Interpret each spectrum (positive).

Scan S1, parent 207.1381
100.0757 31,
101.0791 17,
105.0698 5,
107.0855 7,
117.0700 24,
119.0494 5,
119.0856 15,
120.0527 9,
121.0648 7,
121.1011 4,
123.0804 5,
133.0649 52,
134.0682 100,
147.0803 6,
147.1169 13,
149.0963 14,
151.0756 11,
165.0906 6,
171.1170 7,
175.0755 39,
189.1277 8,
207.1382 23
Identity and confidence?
C13H19O2+; most likely C13H18O2 as [M+H]+. No structure assigned. Retention 515 s.

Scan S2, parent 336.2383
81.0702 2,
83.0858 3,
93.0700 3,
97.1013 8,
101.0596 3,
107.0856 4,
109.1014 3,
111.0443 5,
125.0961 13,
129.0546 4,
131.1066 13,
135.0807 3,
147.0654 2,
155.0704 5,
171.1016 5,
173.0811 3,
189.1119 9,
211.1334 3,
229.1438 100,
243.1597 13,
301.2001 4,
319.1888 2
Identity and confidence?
C16H34NO6+; most likely C16H30O6 as [M+NH4]+. No structure assigned. Much of the strong signal is not assigned to this ion. Retention 518 s.

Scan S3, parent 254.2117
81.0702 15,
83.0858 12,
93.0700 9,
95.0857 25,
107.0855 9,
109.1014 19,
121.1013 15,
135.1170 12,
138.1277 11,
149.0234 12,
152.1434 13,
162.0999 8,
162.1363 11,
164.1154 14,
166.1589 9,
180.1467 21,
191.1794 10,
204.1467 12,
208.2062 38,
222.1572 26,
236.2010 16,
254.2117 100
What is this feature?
Ion formula probably C15H28NO2+. Retention 535 s.
Peak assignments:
- m/z 81.0702 C6H9+
- m/z 83.0858 C6H11+
- m/z 93.0700 C7H9+
- m/z 95.0857 C7H11+
- m/z 107.0855 C8H11+
- m/z 109.1014 C8H13+
- m/z 121.1013 C9H13+
- m/z 135.1170 C10H15+
- m/z 138.1277 C9H16N+
- m/z 152.1434 C10H18N+
- m/z 166.1589 C11H20N+ (loss of C4H8O2)
- m/z 191.1794 C14H23+ (loss of CH5NO2)
- m/z 208.2062 C14H26N+ (loss of CH2O2)
- m/z 236.2010 C15H26NO+ (loss of H2O)
- m/z 254.2117 C15H28NO2+ (precursor)

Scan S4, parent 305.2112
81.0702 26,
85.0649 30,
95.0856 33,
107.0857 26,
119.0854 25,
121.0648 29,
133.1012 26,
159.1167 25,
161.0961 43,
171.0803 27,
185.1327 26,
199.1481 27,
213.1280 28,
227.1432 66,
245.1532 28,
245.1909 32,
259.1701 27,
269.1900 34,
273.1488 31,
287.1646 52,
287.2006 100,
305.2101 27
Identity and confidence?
C19H29O3+; most likely C19H28O3 as [M+H]+. No structure assigned. Retention 515 s.
Chance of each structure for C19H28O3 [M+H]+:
- 11-Ketoandrosterone, CC12CC(=O)C3C(CCC4CC(O)CCC43C)C1CCC2=O (13%)
- CC1=CCCC2(C)OC2CC2C(=O)C=C(C(C)C)C2(O)CC1 (5%)
- C=C1CC2OC(C3C(C(C)C)CCC(=C)C23)C2(O)CCC1O2 (4%)
- none of these (78%)
Peak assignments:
- m/z 81.0702 C6H9+
- m/z 85.0649 C5H9O+
- m/z 95.0856 C7H11+
- m/z 107.0857 C8H11+
- m/z 119.0854 C9H11+
- m/z 121.0648 C8H9O+
- m/z 133.1012 C10H13+
- m/z 159.1167 C12H15+
- m/z 161.0961 C11H13O+
- m/z 185.1327 C14H17+
- m/z 199.1481 C15H19+
- m/z 227.1432 C16H19O+ (loss of C3H10O2)
- m/z 245.1532 C16H21O2+ (loss of C3H8O)
- m/z 245.1909 C17H25O+ (loss of C2H4O2)
- m/z 259.1701 C17H23O2+ (loss of C2H6O)
- m/z 269.1900 C19H25O+ (loss of 2 H2O)
- m/z 287.2006 C19H27O2+ (loss of H2O)
- m/z 305.2101 C19H29O3+ (precursor)

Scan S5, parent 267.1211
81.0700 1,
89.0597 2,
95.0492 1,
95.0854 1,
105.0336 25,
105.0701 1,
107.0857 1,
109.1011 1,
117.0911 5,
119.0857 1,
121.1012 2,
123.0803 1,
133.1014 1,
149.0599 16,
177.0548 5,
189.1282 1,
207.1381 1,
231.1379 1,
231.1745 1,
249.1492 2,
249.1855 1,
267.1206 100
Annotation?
Small ions: 121.1012 C9H13+, 117.0911 C6H13O2+, 107.0857 C8H11+, 89.0597 C4H9O2+. Formula: undetermined. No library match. Retention 533 s.

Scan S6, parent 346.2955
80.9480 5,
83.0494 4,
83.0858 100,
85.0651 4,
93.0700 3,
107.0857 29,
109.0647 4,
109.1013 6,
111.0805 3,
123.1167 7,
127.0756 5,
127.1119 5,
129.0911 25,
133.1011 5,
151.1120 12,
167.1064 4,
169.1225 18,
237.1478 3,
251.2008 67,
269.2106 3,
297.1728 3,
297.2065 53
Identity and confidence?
C19H40NO4+; most likely C19H36O4 as [M+NH4]+. No structure assigned. Retention 498 s.
Peak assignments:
- m/z 83.0858 C6H11+
- m/z 107.0857 C8H11+
- m/z 109.1013 C8H13+
- m/z 123.1167 C9H15+
- m/z 127.0756 C7H11O2+
- m/z 127.1119 C8H15O+
- m/z 129.0911 C7H13O2+
- m/z 133.1011 C10H13+
- m/z 151.1120 C10H15O+
- m/z 169.1225 C10H17O2+
- m/z 251.2008 C16H27O2+ (loss of C3H13NO2)

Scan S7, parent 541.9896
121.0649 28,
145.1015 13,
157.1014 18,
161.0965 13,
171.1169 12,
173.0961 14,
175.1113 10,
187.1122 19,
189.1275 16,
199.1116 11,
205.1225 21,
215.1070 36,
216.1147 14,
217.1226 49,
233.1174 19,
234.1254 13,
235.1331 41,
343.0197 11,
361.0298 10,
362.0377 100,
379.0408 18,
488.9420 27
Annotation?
Small ions: 171.1169 C13H15+, 157.1014 C12H13+, 145.1015 C11H13+, 121.0649 C8H9O+. Formula: undetermined. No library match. Retention 499 s.

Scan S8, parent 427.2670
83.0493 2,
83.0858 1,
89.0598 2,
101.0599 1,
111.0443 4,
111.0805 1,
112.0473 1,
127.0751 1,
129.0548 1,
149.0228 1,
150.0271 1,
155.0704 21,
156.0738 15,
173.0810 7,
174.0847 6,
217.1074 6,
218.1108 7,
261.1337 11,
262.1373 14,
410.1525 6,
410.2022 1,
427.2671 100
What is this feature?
Small ions: 173.0810 C8H13O4+, 155.0704 C8H11O3+, 129.0548 C6H9O3+, 127.0751 C7H11O2+, 111.0443 C6H7O2+, 101.0599 C5H9O2+, 89.0598 C4H9O2+, 83.0493 C5H7O+. Formula: undetermined. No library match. Retention 506 s.

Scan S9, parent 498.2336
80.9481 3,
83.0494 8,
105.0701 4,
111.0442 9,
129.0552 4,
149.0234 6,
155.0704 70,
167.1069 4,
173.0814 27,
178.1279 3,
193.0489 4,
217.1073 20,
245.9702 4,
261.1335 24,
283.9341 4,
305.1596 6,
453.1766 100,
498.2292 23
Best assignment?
Ion formula probably C24H36NO10+. This scan alone may not settle the call. Retention 500 s.
Peak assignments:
- m/z 83.0494 C5H7O+
- m/z 105.0701 C8H9+
- m/z 111.0442 C6H7O2+
- m/z 129.0552 C6H9O3+
- m/z 149.0234 C8H5O3+
- m/z 155.0704 C8H11O3+
- m/z 173.0814 C8H13O4+
- m/z 193.0489 C10H9O4+
- m/z 217.1073 C10H17O5+
- m/z 261.1335 C12H21O6+
- m/z 305.1596 C14H25O7+
- m/z 453.1766 C22H29O10+ (loss of C2H7N)
- m/z 498.2292 C24H36NO10+ (precursor)

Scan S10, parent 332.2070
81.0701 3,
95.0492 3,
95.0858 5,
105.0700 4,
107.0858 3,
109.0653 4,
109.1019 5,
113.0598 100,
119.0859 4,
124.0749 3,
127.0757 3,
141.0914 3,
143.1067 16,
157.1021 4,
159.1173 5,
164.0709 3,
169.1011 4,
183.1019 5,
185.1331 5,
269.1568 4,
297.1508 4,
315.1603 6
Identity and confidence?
C16H30NO6+; most likely C16H26O6 as [M+NH4]+. No structure assigned. Retention 532 s.
Peak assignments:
- m/z 95.0858 C7H11+
- m/z 105.0700 C8H9+
- m/z 109.1019 C8H13+
- m/z 113.0598 C6H9O2+
- m/z 143.1067 C8H15O2+
- m/z 159.1173 C12H15+
- m/z 169.1011 C13H13+
- m/z 183.1019 C10H15O3+
- m/z 185.1331 C14H17+

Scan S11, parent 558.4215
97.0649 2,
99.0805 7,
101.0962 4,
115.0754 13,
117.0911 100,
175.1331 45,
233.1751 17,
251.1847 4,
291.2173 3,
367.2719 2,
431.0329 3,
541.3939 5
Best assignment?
Tentatively PPG (9), CC(O)COC(C)COC(C)COC(C)COC(C)COC(C)COC(C)COC(C)COC(C)CO (C27H56O10, [M+NH4]+). Retention 511 s.
Chance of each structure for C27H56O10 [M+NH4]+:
- PPG (9), CC(O)COC(C)COC(C)COC(C)COC(C)COC(C)COC(C)COC(C)COC(C)CO (67%)
- none of these (33%)
Peak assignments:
- m/z 99.0805 C6H11O+
- m/z 101.0962 C6H13O+
- m/z 115.0754 C6H11O2+
- m/z 117.0911 C6H13O2+
- m/z 175.1331 C9H19O3+
- m/z 233.1751 C12H25O4+
- m/z 541.3939 C27H57O10+ (loss of NH3)

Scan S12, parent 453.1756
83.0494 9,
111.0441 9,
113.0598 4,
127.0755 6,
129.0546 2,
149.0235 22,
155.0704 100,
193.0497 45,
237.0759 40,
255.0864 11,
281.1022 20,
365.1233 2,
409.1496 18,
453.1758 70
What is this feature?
Ion formula probably C22H29O10+. Retention 519 s.
Peak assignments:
- m/z 83.0494 C5H7O+
- m/z 111.0441 C6H7O2+
- m/z 127.0755 C7H11O2+
- m/z 149.0235 C8H5O3+
- m/z 155.0704 C8H11O3+
- m/z 193.0497 C10H9O4+
- m/z 237.0759 C12H13O5+
- m/z 255.0864 C12H15O6+
- m/z 281.1022 C14H17O6+
- m/z 409.1496 C20H25O9+ (loss of C2H4O)
- m/z 453.1758 C22H29O10+ (precursor)

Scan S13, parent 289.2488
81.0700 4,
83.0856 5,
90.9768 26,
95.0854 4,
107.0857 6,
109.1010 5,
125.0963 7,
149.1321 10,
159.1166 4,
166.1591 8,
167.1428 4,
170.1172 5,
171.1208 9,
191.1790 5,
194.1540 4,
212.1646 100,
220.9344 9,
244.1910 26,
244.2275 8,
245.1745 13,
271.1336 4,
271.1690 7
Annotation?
Ion formula probably C15H33N2O3+. Retention 505 s.
Peak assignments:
- m/z 83.0856 C6H11+
- m/z 95.0854 C7H11+
- m/z 107.0857 C8H11+
- m/z 109.1010 C8H13+
- m/z 125.0963 C8H13O+
- m/z 149.1321 C11H17+
- m/z 191.1790 C14H23+ (loss of CH10N2O3)
- m/z 194.1540 C12H20NO+ (loss of C3H13NO2)
- m/z 212.1646 C12H22NO2+ (loss of C3H11NO)
- m/z 244.1910 C13H26NO3+ (loss of C2H7N)
- m/z 244.2275 C14H30NO2+ (loss of CH3NO)

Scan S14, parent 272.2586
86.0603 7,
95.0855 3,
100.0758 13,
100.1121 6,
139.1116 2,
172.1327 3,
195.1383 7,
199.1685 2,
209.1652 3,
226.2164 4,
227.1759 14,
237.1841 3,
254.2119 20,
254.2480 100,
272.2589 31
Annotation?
C16H34NO2+; most likely C16H33NO2 as [M+H]+. No structure assigned. Retention 527 s.
Peak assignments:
- m/z 86.0603 C4H8NO+
- m/z 100.0758 C5H10NO+
- m/z 100.1121 C6H14N+
- m/z 226.2164 C14H28NO+ (loss of C2H6O)
- m/z 254.2480 C16H32NO+ (loss of H2O)
- m/z 272.2589 C16H34NO2+ (precursor)

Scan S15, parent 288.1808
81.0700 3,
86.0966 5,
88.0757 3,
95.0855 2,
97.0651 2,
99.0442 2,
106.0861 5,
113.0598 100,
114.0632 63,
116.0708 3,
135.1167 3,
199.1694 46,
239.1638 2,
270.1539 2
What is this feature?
Ion formula probably C14H26NO5+. Retention 525 s.
Peak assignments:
- m/z 86.0966 C5H12N+
- m/z 106.0861 C4H12NO2+
- m/z 113.0598 C6H9O2+
- m/z 199.1694 C12H23O2+ (loss of C2H3NO3)

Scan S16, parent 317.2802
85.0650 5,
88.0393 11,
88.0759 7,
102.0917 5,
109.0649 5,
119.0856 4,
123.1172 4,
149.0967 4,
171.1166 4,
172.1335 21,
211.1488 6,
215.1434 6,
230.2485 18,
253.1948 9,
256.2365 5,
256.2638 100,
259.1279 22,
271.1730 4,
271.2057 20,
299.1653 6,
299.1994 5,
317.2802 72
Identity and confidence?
Small ions: 172.1335 C9H18NO2+, 109.0649 C7H9O+, 88.0759 C4H10NO+, 88.0393 C3H6NO2+. Formula candidates: C17H37N2O3+, score 0.17. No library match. Retention 509 s.

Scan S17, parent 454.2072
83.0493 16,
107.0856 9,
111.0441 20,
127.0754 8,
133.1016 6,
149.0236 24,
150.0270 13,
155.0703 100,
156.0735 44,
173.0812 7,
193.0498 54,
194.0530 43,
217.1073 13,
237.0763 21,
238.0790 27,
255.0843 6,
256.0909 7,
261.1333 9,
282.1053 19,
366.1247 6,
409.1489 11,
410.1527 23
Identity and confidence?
Mass differences fit C2H7N to 409.1489. Small ions: 173.0812 C8H13O4+, 155.0703 C8H11O3+, 133.1016 C10H13+, 127.0754 C7H11O2+, 111.0441 C6H7O2+, 107.0856 C8H11+, 83.0493 C5H7O+. Formula: undetermined. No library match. Retention 511 s.

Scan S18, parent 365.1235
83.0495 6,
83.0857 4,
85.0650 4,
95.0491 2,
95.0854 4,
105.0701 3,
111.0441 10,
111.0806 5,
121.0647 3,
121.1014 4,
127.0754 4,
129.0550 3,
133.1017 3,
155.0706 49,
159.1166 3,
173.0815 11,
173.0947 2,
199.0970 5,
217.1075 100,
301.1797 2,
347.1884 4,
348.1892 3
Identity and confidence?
C18H21O8+; most likely C18H20O8 as [M+H]+. No structure assigned. Retention 504 s.
Chance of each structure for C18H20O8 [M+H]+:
- O=C1CCCCC(=O)OCCOC(=O)c2cccc(c2)C(=O)OCCO1 (18%)
- O=C1CCCCC(=O)OCCOC(=O)c2ccccc2C(=O)OCCO1 (in silico) (7%)
- none of these (75%)
Peak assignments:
- m/z 83.0495 C5H7O+
- m/z 85.0650 C5H9O+
- m/z 95.0854 C7H11+
- m/z 111.0441 C6H7O2+
- m/z 111.0806 C7H11O+
- m/z 155.0706 C8H11O3+
- m/z 173.0815 C8H13O4+
- m/z 199.0970 C10H15O4+
- m/z 217.1075 C10H17O5+

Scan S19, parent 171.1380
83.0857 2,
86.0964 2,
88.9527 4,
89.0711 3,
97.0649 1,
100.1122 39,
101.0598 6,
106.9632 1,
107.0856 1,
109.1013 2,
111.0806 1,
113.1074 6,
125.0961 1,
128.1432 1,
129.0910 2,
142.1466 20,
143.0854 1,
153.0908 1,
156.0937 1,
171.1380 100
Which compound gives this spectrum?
C10H19O2+; most likely C10H18O2 as [M+H]+. No structure assigned. Retention 528 s.

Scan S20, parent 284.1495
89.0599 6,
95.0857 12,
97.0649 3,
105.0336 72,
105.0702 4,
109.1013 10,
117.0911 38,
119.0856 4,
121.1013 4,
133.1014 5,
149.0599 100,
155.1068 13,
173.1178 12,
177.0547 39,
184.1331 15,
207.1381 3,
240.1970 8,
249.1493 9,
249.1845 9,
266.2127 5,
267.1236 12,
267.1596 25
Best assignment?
Tentatively 2-(2-ethoxyethoxy)ethyl 2-oxo-2-phenylacetate, CCOCCOCCOC(=O)C(=O)c1ccccc1 (C14H18O5, [M+NH4]+). Retention 533 s.
Chance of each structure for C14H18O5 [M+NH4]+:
- 2-(2-ethoxyethoxy)ethyl 2-oxo-2-phenylacetate, CCOCCOCCOC(=O)C(=O)c1ccccc1 (55%)
- none of these (45%)
Peak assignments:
- m/z 89.0599 C4H9O2+
- m/z 95.0857 C7H11+
- m/z 105.0336 C7H5O+
- m/z 109.1013 C8H13+
- m/z 117.0911 C6H13O2+
- m/z 133.1014 C10H13+
- m/z 149.0599 C9H9O2+
- m/z 155.1068 C9H15O2+
- m/z 173.1178 C9H17O3+
- m/z 184.1331 C10H18NO2+
- m/z 267.1236 C14H19O5+ (loss of NH3)

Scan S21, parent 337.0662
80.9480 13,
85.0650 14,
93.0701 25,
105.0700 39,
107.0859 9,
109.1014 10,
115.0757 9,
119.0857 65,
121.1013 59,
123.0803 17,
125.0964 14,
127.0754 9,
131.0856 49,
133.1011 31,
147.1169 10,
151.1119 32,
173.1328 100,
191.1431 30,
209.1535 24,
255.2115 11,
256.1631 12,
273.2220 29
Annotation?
Small ions: 133.1011 C10H13+, 131.0856 C10H11+, 127.0754 C7H11O2+, 125.0964 C8H13O+, 123.0803 C8H11O+, 121.1013 C9H13+, 119.0857 C9H11+, 115.0757 C6H11O2+, 109.1014 C8H13+, 107.0859 C8H11+, 105.0700 C8H9+, 93.0701 C7H9+, 85.0650 C5H9O+. Formula: undetermined. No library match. Retention 536 s.

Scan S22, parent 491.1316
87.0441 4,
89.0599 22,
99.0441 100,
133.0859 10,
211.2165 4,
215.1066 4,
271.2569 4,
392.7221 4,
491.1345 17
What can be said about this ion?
C22H28KO10+; most likely C22H28O10 as [M+K]+. No structure assigned. Another ion of the same compound would help confirm this. Retention 521 s.
Peak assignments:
- m/z 87.0441 C4H7O2+
- m/z 89.0599 C4H9O2+
- m/z 99.0441 C5H7O2+
- m/z 133.0859 C6H13O3+
- m/z 491.1345 C22H28KO10+ (precursor)

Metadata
Source given for the study: environmental samples
Acquired on: Q Exactive
Study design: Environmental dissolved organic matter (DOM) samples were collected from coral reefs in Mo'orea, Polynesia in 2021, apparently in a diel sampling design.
Setting: coral reef
Material: reef water dissolved organic matter
Study: Moorea2021 Diel PearlJam Recharge
